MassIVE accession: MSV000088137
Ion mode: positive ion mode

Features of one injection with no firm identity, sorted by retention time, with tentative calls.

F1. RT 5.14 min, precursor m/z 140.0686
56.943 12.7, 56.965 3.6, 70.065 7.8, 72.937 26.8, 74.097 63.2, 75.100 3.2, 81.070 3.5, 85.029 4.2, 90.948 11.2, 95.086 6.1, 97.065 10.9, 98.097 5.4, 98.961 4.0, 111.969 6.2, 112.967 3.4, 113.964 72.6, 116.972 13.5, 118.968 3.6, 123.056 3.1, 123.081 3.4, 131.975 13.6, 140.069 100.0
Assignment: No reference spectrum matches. Formula: undetermined. Fragments with one fitting formula: 70.065 C4H8N+.

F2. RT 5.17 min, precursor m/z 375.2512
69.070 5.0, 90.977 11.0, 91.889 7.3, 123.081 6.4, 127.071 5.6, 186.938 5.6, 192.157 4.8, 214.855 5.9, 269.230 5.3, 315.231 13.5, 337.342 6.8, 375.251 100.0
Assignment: Tentative composition C21H36NaO4+.

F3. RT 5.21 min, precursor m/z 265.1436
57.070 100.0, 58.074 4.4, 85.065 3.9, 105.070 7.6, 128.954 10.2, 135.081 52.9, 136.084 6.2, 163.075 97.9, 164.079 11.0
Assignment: Likely formula C15H20O4 ([M+H]+, ion C15H21O4+).
Possible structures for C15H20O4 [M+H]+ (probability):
  Thellungianin G, CCC(C)C(=O)Oc1ccc(OC)cc1C1OC1C 0.29
  something else 0.71
Annotated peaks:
  57.070 C4H9+
  105.070 C8H9+
  135.081 C9H11O+
  163.075 C10H11O2+

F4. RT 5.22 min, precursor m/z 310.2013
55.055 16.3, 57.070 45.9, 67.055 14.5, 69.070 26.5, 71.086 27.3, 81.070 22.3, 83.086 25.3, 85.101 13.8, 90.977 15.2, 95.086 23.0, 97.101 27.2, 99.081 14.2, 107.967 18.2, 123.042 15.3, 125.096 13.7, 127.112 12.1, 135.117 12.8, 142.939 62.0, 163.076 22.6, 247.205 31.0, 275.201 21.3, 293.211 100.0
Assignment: Tentative composition C17H28NO4+.
Annotated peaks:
  55.055 C4H7+
  57.070 C4H9+
  67.055 C5H7+
  69.070 C5H9+
  71.086 C5H11+
  81.070 C6H9+
  83.086 C6H11+
  85.101 C6H13+
  95.086 C7H11+
  97.101 C7H13+
  99.081 C6H11O+
  125.096 C8H13O+
  127.112 C8H15O+
  135.117 C10H15+
  163.076 C10H11O2+

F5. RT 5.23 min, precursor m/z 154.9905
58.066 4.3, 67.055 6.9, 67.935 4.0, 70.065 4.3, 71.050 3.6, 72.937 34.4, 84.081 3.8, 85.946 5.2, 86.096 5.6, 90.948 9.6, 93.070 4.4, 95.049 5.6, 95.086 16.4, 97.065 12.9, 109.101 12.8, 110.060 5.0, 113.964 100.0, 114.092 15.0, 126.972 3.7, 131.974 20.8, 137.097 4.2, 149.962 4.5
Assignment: Likely iron adduct ion: FeC4H7N2O+.

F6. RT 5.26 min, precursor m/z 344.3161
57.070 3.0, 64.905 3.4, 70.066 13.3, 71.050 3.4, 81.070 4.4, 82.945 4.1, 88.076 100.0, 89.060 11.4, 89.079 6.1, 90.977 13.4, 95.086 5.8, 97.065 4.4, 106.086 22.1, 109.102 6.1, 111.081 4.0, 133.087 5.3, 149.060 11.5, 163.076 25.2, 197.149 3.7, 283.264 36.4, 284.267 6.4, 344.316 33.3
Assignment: [M+H]+ of C20H41NO3; a weak lead is N,N-bis(2-hydroxyethyl)hexadecanamide, CCCCCCCCCCCCCCCC(=O)N(CCO)CCO or something close to it.
Possible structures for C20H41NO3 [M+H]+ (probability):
  N,N-bis(2-hydroxyethyl)hexadecanamide, CCCCCCCCCCCCCCCC(=O)N(CCO)CCO 0.62
  2-(2-hydroxyethylamino)ethyl hexadecanoate, CCCCCCCCCCCCCCCC(=O)OCCNCCO (in silico) 0.04
  something else 0.34
Annotated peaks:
  70.066 C4H8N+
  81.070 C6H9+
  88.076 C4H10NO+
  95.086 C7H11+
  97.065 C6H9O+
  106.086 C4H12NO2+
  109.102 C8H13+
  111.081 C7H11O+
  283.264 C18H35O2+
  344.316 precursor

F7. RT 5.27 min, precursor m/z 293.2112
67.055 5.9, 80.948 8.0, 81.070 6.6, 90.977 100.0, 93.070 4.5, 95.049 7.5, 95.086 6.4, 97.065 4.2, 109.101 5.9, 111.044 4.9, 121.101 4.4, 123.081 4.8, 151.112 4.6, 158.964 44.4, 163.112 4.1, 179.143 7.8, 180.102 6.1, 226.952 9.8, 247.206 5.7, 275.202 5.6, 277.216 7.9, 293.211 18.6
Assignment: Ion formula C18H29O3+; adduct and structure open. This scan alone may not settle the call. Some main peaks are unassigned, so the spectrum may be mixed.

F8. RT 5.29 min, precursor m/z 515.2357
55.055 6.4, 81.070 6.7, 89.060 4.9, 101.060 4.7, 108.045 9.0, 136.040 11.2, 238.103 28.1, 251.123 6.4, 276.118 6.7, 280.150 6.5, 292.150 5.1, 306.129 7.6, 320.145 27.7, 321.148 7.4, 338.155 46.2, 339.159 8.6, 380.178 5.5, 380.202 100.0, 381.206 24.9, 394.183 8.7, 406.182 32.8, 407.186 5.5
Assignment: Likely formula C31H31FN2O4 ([M+H]+, ion C31H32FN2O4+).
Possible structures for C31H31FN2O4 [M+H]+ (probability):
  CC(C)c1c(C(=O)Nc2ccc(O)cc2)c(-c2ccccc2)c(-c2ccc(F)cc2)n1CCCCC(=O)O (in silico) 0.16
  something else 0.84
Annotated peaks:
  55.055 C4H7+
  81.070 C6H9+
  101.060 C5H9O2+
  238.103 C16H13FN+
  251.123 C18H16F+
  276.118 C19H15FN+
  280.150 C19H19FN+
  292.150 C20H19FN+
  394.183 C24H25FNO3+
